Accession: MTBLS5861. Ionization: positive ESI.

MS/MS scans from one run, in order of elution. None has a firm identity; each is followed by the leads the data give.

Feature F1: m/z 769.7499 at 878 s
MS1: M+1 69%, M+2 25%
mz:135.1172 ab:3 = C10H15+
mz:265.2542 ab:5 = C18H33O+
mz:469.4798 ab:8 = C34H61+
mz:470.4837 ab:3
mz:487.4904 ab:22 = C34H63O+
mz:488.4938 ab:9
mz:505.5011 ab:15 = C34H65O2+
mz:506.5042 ab:6
mz:733.7266 ab:7 = C52H93O+ (2 H2O lost)
mz:734.7316 ab:4 = C52H94O+•
mz:751.7380 ab:26 = C52H95O2+ (H2O lost)
mz:752.7408 ab:17 = C52H96O2+•
mz:753.7415 ab:6
mz:769.7482 ab:100 = precursor
Result: Best ion formula, uncertain: C52H97O3+. This ion alone may not settle the call.

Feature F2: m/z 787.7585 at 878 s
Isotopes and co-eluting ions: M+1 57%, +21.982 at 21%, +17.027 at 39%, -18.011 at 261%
mz:265.2536 ab:14 = C18H33O+
mz:469.4805 ab:8 = C34H61+
mz:487.4899 ab:26 = C34H63O+
mz:488.4938 ab:11
mz:505.5016 ab:17 = C34H65O2+
mz:506.5049 ab:8
mz:733.7254 ab:5 = C52H93O+ (3 H2O lost)
mz:751.7381 ab:22 = C52H95O2+ (2 H2O lost)
mz:752.7395 ab:13 = C52H96O2+•
mz:753.7421 ab:4
mz:769.7482 ab:100 = C52H97O3+ (H2O lost)
mz:770.7512 ab:66 = C52H98O3+•
mz:771.7537 ab:22
mz:772.7571 ab:5
Result: Best ion formula, uncertain: C52H99O4+.

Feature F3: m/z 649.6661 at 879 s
mz:71.0852 ab:37 = C5H11+
mz:85.1011 ab:100 = C6H13+
mz:95.0860 ab:19 = C7H11+
mz:97.1012 ab:11 = C7H13+
mz:99.1171 ab:62 = C7H15+
mz:109.1017 ab:19 = C8H13+
mz:113.1330 ab:34 = C8H17+
mz:127.1487 ab:26 = C9H19+
mz:141.1643 ab:19 = C10H21+
mz:155.1797 ab:18 = C11H23+
mz:265.2547 ab:12 = C18H33O+
mz:353.3450 ab:17 = C23H45O2+
mz:381.3770 ab:21
mz:634.6542 ab:16
Result: Best ion formula, uncertain: C42H85N2O2+. The spectrum may be mixed.

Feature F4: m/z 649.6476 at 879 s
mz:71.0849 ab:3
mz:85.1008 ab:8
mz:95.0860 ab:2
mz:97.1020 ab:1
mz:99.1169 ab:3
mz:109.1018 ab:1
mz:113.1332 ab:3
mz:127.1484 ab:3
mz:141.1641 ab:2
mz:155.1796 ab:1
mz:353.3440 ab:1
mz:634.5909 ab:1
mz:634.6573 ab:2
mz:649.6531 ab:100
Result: Small ions: 155.1796 C11H23+, 141.1641 C10H21+, 127.1484 C9H19+, 113.1332 C8H17+, 109.1018 C8H13+, 99.1169 C7H15+, 97.1020 C7H13+, 95.0860 C7H11+, 85.1008 C6H13+, 71.0849 C5H11+. Formula: undetermined. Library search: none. The spectrum may be mixed.

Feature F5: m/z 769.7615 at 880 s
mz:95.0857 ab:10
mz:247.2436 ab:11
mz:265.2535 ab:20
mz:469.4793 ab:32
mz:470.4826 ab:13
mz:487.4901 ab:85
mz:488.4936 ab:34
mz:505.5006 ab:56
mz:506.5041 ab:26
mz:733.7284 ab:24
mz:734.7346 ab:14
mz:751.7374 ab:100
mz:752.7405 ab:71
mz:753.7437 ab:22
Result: Small ions: 95.0857 C7H11+. Formula: undetermined. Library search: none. The spectrum may be mixed.

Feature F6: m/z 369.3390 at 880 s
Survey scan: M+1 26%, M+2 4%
mz:81.0690 ab:20
mz:91.0554 ab:20 = C7H7+
mz:93.0699 ab:23 = C7H9+
mz:95.0852 ab:57 = C7H11+
mz:96.0907 ab:17
mz:105.0716 ab:18
mz:109.1015 ab:63 = C8H13+
mz:121.1021 ab:22 = C9H13+
mz:123.1186 ab:34
mz:135.1176 ab:47 = C10H15+
mz:147.1173 ab:23 = C11H15+
mz:149.1320 ab:30 = C11H17+
mz:175.1498 ab:27 = C13H19+
mz:369.3399 ab:100 = precursor
Result: Best ion formula, uncertain: C23H45O3+. This spectrum alone may not be enough to confirm it.

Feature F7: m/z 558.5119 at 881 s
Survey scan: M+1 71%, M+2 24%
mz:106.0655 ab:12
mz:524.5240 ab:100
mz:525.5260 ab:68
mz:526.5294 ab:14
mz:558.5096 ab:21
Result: Likely inorganic or metal-containing ion.

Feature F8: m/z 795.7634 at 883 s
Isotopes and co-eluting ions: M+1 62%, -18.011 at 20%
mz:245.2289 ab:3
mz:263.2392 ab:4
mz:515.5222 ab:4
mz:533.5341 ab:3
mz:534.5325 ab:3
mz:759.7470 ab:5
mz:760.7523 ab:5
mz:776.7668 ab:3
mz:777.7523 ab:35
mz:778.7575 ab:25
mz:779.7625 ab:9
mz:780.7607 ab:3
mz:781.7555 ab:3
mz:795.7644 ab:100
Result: Mass differences fit H2O to 777.7523. Formula: undetermined. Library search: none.

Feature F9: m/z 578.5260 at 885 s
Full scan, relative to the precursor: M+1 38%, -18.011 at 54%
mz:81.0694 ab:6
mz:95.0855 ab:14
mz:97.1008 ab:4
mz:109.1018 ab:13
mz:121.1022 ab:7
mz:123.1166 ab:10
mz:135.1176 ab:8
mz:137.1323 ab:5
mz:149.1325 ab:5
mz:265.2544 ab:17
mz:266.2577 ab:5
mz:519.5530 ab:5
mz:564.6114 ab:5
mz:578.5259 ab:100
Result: Best ion formula, uncertain: C37H69O4+.

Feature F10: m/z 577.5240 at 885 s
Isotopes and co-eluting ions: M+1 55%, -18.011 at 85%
mz:81.0695 ab:3 = C6H9+
mz:83.0849 ab:2 = C6H11+
mz:95.0858 ab:9 = C7H11+
mz:97.1011 ab:4 = C7H13+
mz:109.1016 ab:8 = C8H13+
mz:111.1168 ab:2 = C8H15+
mz:121.1014 ab:5 = C9H13+
mz:123.1180 ab:5 = C9H15+
mz:135.1172 ab:5 = C10H15+
mz:149.1327 ab:4 = C11H17+
mz:239.2389 ab:2 = C16H31O+
mz:247.2439 ab:3 = C18H31+
mz:265.2543 ab:10 = C18H33O+
mz:577.5226 ab:100 = precursor
Result: Likely formula C37H70O5 ([M+H-H2O]+, ion C37H69O4+). Likely class: Glycerolipids.

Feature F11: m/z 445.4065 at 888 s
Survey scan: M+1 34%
mz:137.0602 ab:100 = C8H9O2+
mz:138.0633 ab:10
Result: Best ion formula, uncertain: C30H53O2+.

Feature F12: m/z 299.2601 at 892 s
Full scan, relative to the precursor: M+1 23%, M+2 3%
mz:71.0848 ab:68 = C5H11+
mz:79.0536 ab:29 = C6H7+
mz:81.0701 ab:83 = C6H9+
mz:85.1000 ab:29
mz:91.0543 ab:38 = C7H7+
mz:93.0695 ab:31 = C7H9+
mz:95.0856 ab:100 = C7H11+
mz:98.9835 ab:30
mz:107.0882 ab:27
mz:109.1010 ab:51 = C8H13+
mz:123.1163 ab:47 = C9H15+
mz:133.1005 ab:30
mz:175.1489 ab:28
mz:299.2586 ab:33 = precursor
Result: Best ion formula, uncertain: C18H35O3+.

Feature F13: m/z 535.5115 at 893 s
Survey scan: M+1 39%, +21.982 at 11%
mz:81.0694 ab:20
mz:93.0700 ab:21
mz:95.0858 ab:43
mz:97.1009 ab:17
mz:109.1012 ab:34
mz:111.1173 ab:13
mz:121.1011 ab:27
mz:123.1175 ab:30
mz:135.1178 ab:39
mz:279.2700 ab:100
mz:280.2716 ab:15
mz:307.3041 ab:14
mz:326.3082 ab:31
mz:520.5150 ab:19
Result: Candidate ion formulas, none certain: C35H67O3+ (score 0.80, explains 74%). If right, neutral C35H66O3, [M+H]+. Under C35H67O3+: fragment formulas: 279.2700 C19H35O+, 135.1178 C10H15+, 123.1175 C9H15+, 121.1011 C9H13+, 111.1173 C8H15+, 109.1012 C8H13+, 97.1009 C7H13+, 95.0858 C7H11+, 93.0700 C7H9+, 81.0694 C6H9+. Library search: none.

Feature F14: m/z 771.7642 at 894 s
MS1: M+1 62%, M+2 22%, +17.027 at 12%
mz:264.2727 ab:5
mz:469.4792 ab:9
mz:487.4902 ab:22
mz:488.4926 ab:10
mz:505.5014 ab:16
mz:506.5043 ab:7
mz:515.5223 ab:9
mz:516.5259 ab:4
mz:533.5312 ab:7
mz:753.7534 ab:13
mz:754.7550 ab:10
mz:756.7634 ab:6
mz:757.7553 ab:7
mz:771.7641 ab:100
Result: Mass differences fit H2O to 753.7534. Formula: undetermined. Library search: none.

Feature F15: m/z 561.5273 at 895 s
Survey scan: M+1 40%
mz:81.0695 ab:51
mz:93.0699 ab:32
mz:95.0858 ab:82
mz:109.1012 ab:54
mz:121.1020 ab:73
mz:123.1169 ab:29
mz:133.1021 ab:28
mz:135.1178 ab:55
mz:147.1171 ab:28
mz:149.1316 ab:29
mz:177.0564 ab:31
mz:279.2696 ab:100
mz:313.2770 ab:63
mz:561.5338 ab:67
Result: Candidate ion formulas, none certain: C37H69O3+ (score 0.81, explains 81%). Under C37H69O3+: assigned ions: 279.2696 C19H35O+, 147.1171 C11H15+, 135.1178 C10H15+, 133.1021 C10H13+, 123.1169 C9H15+, 121.1020 C9H13+, 109.1012 C8H13+, 95.0858 C7H11+, 93.0699 C7H9+, 81.0695 C6H9+. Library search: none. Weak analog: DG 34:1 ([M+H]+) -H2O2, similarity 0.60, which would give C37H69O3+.

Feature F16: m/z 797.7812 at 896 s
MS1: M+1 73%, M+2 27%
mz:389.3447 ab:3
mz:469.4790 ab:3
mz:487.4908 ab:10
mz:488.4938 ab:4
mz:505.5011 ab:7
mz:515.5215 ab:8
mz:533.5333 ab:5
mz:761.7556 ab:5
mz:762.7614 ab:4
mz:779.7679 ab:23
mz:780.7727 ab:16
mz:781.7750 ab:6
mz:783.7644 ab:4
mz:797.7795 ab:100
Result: Mass differences fit H2O to 779.7679, 2 H2O to 761.7556. Formula: undetermined. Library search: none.

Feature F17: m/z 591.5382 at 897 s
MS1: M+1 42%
mz:81.0695 ab:3 = C6H9+
mz:95.0855 ab:9 = C7H11+
mz:97.1012 ab:4 = C7H13+
mz:109.1013 ab:8 = C8H13+
mz:121.1025 ab:4 = C9H13+
mz:123.1180 ab:3 = C9H15+
mz:135.1166 ab:5 = C10H15+
mz:137.1367 ab:3
mz:149.1317 ab:3
mz:239.2370 ab:3 = C16H31O+
mz:261.2616 ab:3
mz:279.2690 ab:4 = C19H35O+
mz:309.2816 ab:3 = C20H37O2+
mz:591.5382 ab:100 = precursor
Result: Likely formula C38H72O5 ([M+H-H2O]+, ion C38H71O4+). Likely class: Glycerolipids.

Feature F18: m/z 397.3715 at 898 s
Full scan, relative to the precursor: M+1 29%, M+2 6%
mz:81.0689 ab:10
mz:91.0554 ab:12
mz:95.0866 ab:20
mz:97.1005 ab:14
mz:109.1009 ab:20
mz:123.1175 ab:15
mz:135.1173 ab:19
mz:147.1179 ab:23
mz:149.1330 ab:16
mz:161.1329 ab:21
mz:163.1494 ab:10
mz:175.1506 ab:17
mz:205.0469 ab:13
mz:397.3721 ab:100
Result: Candidate ion formulas, none certain: C25H49O3+ (score 0.59, explains 77%). Under C25H49O3+: peaks explained: 163.1494 C12H19+, 161.1329 C12H17+, 149.1330 C11H17+, 147.1179 C11H15+, 135.1173 C10H15+, 123.1175 C9H15+, 109.1009 C8H13+, 97.1005 C7H13+, 95.0866 C7H11+, 91.0554 C7H7+. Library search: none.

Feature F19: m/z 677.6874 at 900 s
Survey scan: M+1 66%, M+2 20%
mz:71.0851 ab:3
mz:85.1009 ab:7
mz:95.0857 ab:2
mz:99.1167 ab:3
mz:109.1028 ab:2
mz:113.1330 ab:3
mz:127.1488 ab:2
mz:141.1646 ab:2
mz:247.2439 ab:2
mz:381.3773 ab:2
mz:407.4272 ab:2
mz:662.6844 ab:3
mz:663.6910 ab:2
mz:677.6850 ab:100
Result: Small ions: 141.1646 C10H21+, 127.1488 C9H19+, 113.1330 C8H17+, 99.1167 C7H15+, 95.0857 C7H11+, 85.1009 C6H13+, 71.0851 C5H11+. Candidate ion formulas, none certain: C45H89O3+ (score 0.34, explains 67%). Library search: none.

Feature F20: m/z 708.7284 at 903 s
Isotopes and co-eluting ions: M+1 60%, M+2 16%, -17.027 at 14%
mz:282.2806 ab:19 = C18H36NO+
mz:283.2847 ab:4
mz:300.2914 ab:40 = C18H38NO2+
mz:301.2946 ab:8
mz:397.3700 ab:4 = C25H49O3+
mz:424.4545 ab:3 = C28H58NO+
mz:425.4021 ab:3 = C27H53O3+
mz:452.4855 ab:46 = C30H62NO+
mz:453.4896 ab:15
mz:454.4932 ab:3
mz:677.6854 ab:8 = C45H89O3+ (CH5N lost)
mz:690.7186 ab:4 = C46H92NO2+ (H2O lost)
mz:691.7167 ab:3
mz:708.7274 ab:100 = precursor
Result: Best ion formula, uncertain: C46H94NO3+.

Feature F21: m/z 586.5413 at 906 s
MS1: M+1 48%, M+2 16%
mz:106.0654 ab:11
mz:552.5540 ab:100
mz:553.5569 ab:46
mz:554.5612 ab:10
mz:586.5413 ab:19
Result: Likely inorganic or metal-containing ion.

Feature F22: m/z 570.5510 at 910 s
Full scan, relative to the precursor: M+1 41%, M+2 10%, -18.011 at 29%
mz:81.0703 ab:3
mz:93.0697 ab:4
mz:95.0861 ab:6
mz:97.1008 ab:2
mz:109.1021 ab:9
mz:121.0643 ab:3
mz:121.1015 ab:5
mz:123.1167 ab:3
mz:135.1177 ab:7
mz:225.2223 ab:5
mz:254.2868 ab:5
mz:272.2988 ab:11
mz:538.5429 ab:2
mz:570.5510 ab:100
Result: Small ions: 135.1177 C10H15+, 123.1167 C9H15+, 121.1015 C9H13+, 109.1021 C8H13+, 97.1008 C7H13+, 95.0861 C7H11+, 93.0697 C7H9+, 81.0703 C6H9+. Formula: undetermined. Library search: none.

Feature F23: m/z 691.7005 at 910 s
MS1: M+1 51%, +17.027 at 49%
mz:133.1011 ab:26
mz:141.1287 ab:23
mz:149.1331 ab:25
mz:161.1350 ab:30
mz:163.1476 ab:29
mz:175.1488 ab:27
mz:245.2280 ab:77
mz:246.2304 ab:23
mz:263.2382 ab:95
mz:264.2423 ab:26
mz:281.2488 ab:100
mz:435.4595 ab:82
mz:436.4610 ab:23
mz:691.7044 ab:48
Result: Candidate ion formulas, none certain: C46H91O3+ (score 0.79, explains 75%). If right, neutral C46H90O3, [M+H]+. Under C46H91O3+: fragments: 435.4595 C30H59O+, 281.2488 C18H33O2+, 263.2382 C18H31O+, 245.2280 C18H29+, 175.1488 C13H19+, 163.1476 C12H19+, 149.1331 C11H17+, 141.1287 C9H17O+, 133.1011 C10H13+. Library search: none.

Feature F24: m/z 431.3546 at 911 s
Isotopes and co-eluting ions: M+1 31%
mz:151.0759 ab:15 = C9H11O2+
mz:165.0912 ab:10 = C10H13O2+
mz:167.0710 ab:100 = C9H11O3+
mz:168.0731 ab:8
mz:175.0766 ab:7 = C11H11O2+
mz:177.0925 ab:7 = C11H13O2+
mz:179.0713 ab:5 = C10H11O3+
mz:181.0873 ab:6 = C10H13O3+
mz:189.0931 ab:11
mz:193.0864 ab:10 = C11H13O3+
mz:203.1080 ab:8 = C13H15O2+
mz:207.1017 ab:11 = C12H15O3+
mz:217.1249 ab:5
mz:431.3530 ab:9 = precursor
Result: Likely formula C28H46O3 ([M+H]+, ion C28H47O3+).
Structure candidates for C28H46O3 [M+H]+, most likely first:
  CC1=C(C)C2=C(CCC(C)(CCCC(C)CCCC(C)CCCC(C)C)O2)C(=O)C1=O, p=0.11
  CC(=CCC1=C(O)C(C)=C(C)C(=O)C1=O)CCCC(C)CCCC(C)CCCC(C)C, p=0.06
  Cc1c(O)cc2c(c1C)OC(C)(CCCC(C)CCCC(C)CCCC(C)C)CC2=O, p=0.05
  Cc1c(O)cc2c(c1C=O)OC(C)(CCCC(C)CCCC(C)CCCC(C)C)CC2, p=0.03
  not listed, p=0.75

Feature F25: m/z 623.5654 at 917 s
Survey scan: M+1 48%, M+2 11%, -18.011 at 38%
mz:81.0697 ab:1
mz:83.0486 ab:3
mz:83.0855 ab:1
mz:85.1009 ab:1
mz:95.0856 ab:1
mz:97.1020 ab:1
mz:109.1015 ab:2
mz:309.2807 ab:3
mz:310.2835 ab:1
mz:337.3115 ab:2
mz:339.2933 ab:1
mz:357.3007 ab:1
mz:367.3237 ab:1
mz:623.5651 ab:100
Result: Candidate ion formulas, none certain: C39H75O5+ (score 0.86, explains 79%). If right, neutral C39H74O5, [M+H]+. Under C39H75O5+: fragments: 367.3237 C23H43O3+, 357.3007 C21H41O4+, 337.3115 C22H41O2+, 309.2807 C20H37O2+, 109.1015 C8H13+, 97.1020 C7H13+, 95.0856 C7H11+, 85.1009 C6H13+, 83.0855 C6H11+, 83.0486 C5H7O+, 81.0697 C6H9+. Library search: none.

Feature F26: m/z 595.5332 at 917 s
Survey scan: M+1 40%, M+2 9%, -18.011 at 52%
mz:81.0701 ab:1 = C6H9+
mz:83.0488 ab:2 = C5H7O+
mz:85.1006 ab:1 = C6H13+
mz:95.0857 ab:3 = C7H11+
mz:97.1019 ab:2 = C7H13+
mz:109.1014 ab:3 = C8H13+
mz:239.2369 ab:1 = C16H31O+
mz:309.2798 ab:7 = C20H37O2+
mz:310.2843 ab:2
mz:313.2758 ab:1 = C19H37O3+
mz:339.2887 ab:2 = C21H39O3+
mz:357.3006 ab:2 = C21H41O4+
mz:536.5794 ab:3
mz:595.5325 ab:100 = precursor
Result: Best ion formula, uncertain: C37H71O5+.
Structure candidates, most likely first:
  CCCCCCCCCCCCCCCC(=O)OCC(CO)(CO)COC(=O)CCCCCCCCCCCCCCC as [M+H-H2O]+, p=0.05
  CC(C)CCCCCCCCCCCCC(=O)OCC(CO)(CO)COC(=O)CCCCCCCCCCCCC(C)C as [M+H-H2O]+, p=0.04
  CCCCCCCCCCCCCCCC(=O)OCC1(COC(=O)CCCCCCCCCCCCCCC)COC1 as [M+H]+ (in silico), p=0.03
  not listed, p=0.88

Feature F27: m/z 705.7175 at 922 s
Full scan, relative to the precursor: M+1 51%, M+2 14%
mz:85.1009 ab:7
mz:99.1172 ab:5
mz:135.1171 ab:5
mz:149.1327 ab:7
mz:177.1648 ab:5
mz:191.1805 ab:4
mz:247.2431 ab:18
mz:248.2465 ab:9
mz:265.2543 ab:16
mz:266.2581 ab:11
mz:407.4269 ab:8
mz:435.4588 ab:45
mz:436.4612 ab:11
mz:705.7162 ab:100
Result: Candidate ion formulas, none certain: C47H93O3+ (score 0.66, explains 79%). If right, neutral C47H92O3, [M+H]+. Under C47H93O3+: main product ions: 435.4588 C30H59O+, 407.4269 C28H55O+, 265.2543 C18H33O+, 247.2431 C18H31+, 191.1805 C14H23+, 177.1648 C13H21+, 149.1327 C11H17+, 135.1171 C10H15+, 99.1172 C7H15+, 85.1009 C6H13+. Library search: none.

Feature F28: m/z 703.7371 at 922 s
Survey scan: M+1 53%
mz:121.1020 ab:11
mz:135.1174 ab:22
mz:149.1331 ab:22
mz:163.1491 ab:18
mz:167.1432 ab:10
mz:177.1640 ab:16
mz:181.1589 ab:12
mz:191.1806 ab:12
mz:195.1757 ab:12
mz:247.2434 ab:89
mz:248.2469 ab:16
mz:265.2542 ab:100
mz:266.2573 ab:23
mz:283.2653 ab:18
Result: Candidate ion formulas, none certain: C48H95O2+ (score 0.86, explains 89%). If right, neutral C48H94O2, [M+H]+. Under C48H95O2+: peaks explained: 283.2653 C18H35O2+, 265.2542 C18H33O+, 247.2434 C18H31+, 195.1757 C13H23O+, 191.1806 C14H23+, 181.1589 C12H21O+, 177.1640 C13H21+, 167.1432 C11H19O+, 163.1491 C12H19+, 149.1331 C11H17+, 135.1174 C10H15+, 121.1020 C9H13+. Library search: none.

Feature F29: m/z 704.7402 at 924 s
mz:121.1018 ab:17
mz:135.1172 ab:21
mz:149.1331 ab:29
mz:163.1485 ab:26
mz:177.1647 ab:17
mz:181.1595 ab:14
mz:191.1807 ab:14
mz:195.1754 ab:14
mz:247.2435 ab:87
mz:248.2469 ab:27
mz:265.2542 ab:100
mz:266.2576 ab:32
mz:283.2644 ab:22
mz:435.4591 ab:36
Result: Small ions: 163.1485 C12H19+, 149.1331 C11H17+, 135.1172 C10H15+, 121.1018 C9H13+. Formula: undetermined. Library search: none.
